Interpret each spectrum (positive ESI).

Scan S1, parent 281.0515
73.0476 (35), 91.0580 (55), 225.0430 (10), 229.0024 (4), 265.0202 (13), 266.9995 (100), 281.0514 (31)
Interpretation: Likely siloxane background ion. RT 965 s.

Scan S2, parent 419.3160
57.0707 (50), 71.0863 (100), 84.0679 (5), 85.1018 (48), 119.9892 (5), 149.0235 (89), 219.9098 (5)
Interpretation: By mass alone: 149.0235 C8H5O3+, 85.1018 C6H13+. Formula: undetermined. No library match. RT 967 s.

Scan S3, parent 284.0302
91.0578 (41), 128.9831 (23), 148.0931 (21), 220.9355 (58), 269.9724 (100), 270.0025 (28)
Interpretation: Likely inorganic or metal-containing ion. A better scan would help confirm this. RT 969 s.

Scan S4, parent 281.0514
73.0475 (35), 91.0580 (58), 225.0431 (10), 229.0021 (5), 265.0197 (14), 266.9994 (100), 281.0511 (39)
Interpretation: Likely siloxane background ion. RT 971 s.

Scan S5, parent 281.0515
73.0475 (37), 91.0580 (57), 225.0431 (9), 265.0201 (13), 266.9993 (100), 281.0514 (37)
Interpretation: Likely siloxane background ion. RT 976 s.

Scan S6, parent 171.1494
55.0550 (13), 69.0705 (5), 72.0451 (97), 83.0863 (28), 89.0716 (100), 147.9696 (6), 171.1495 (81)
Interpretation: C9H19N2O+; most likely C9H18N2O as [M+H]+. No structure assigned. RT 977 s.
Possible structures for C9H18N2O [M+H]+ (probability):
- 3-Cyclohexyl-1,1-dimethylurea, CN(C)C(=O)NC1CCCCC1: 0.28
- other: 0.72
Peak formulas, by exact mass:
- 171.1495 C9H19N2O+ precursor
- 89.0716 C3H9N2O+
- 83.0863 C6H11+
- 72.0451 C3H6NO+
- 69.0705 C5H9+
- 55.0550 C4H7+

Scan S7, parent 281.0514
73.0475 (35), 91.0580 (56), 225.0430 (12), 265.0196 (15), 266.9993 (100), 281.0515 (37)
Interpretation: Likely siloxane background ion. RT 981 s.

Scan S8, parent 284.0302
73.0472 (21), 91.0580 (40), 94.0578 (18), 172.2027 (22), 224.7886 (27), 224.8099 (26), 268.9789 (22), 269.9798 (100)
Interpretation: Likely inorganic or metal-containing ion. A better scan would help confirm this. RT 986 s.

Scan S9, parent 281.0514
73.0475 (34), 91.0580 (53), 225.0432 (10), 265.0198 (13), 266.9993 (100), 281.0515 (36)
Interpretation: Likely siloxane background ion. RT 986 s.

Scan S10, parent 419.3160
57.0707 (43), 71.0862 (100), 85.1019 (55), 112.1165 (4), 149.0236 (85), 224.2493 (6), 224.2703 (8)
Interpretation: Ranked ion formulas (unconfirmed): C26H43O4+, score 0.80. The first would be C26H42O4 as [M+H]+. Under C26H43O4+: assigned ions: 149.0236 C8H5O3+, 85.1019 C6H13+, 71.0862 C5H11+, 57.0707 C4H9+. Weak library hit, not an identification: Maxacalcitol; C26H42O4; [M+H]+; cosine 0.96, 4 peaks. RT 988 s.

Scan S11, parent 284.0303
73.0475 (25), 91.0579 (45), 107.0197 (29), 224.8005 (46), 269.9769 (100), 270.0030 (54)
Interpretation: Likely inorganic or metal-containing ion. A better scan would help confirm this. RT 991 s.

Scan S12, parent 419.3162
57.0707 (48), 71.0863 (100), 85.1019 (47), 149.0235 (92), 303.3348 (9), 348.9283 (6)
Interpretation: By mass alone: 149.0235 C8H5O3+, 85.1019 C6H13+. Formula: undetermined. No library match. RT 993 s.

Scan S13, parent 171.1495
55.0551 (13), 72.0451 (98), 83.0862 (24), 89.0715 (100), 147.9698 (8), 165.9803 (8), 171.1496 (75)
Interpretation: C9H19N2O+; most likely C9H18N2O as [M+H]+. No structure assigned. RT 994 s.
Possible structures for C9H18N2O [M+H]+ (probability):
- 3-Cyclohexyl-1,1-dimethylurea, CN(C)C(=O)NC1CCCCC1: 0.28
- other: 0.72
Peak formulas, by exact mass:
- 171.1496 C9H19N2O+ precursor
- 89.0715 C3H9N2O+
- 83.0862 C6H11+
- 72.0451 C3H6NO+
- 55.0551 C4H7+

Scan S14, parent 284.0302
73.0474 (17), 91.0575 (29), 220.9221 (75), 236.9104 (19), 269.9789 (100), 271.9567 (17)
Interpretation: Likely inorganic or metal-containing ion. RT 997 s.

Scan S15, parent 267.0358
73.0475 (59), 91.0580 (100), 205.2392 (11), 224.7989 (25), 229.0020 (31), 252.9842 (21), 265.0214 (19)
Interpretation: Likely metal adduct ion. A better scan would help confirm this. RT 997 s.

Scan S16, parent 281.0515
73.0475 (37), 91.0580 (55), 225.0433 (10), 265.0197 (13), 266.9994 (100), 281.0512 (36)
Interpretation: Likely siloxane background ion. RT 997 s.

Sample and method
Organism or sample type: Escherichia coli
MS platform: Q Exactive HF
Treatment: CutA protein flow injection
Extract: 20% methanol
Genotype: wild type
Project: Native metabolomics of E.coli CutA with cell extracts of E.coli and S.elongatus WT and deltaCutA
Keywords: CutA, native metabolomics
Repository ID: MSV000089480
